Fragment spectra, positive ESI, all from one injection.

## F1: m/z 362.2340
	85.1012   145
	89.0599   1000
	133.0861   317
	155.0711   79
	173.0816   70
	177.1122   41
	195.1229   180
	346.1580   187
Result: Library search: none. No formula scored well. Small ions: 89.0599 C4H9O2+, 85.1012 C6H13+. RT 5.6 min.

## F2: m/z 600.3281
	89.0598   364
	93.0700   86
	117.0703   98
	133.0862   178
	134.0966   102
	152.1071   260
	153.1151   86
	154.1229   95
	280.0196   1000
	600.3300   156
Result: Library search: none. Candidate ion formulas, none certain: C30H51NO9P+ 0.14. Small ions: 134.0966 C9H12N+, 117.0703 C9H9+, 89.0598 C4H9O2+. RT 6.1 min.

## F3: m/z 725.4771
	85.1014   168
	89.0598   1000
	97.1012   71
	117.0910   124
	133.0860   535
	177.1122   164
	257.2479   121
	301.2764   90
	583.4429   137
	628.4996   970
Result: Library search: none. No formula scored well. Small ions: 97.1012 C7H13+, 89.0598 C4H9O2+, 85.1014 C6H13+. RT 6.2 min.

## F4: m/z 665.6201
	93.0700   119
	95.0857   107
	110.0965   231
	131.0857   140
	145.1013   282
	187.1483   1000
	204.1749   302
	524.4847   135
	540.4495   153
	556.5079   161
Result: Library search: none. Candidate ion formulas, none certain: C41H81N2O4+ 0.16. Small ions: 145.1013 C11H13+, 131.0857 C10H11+, 95.0857 C7H11+, 93.0700 C7H9+. RT 6.2 min.

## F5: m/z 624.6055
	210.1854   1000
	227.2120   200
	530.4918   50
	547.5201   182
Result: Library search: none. Candidate ion formulas, none certain: C43H78NO+ 0.20. RT 6.7 min.

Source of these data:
Instrument: Q Exactive
Study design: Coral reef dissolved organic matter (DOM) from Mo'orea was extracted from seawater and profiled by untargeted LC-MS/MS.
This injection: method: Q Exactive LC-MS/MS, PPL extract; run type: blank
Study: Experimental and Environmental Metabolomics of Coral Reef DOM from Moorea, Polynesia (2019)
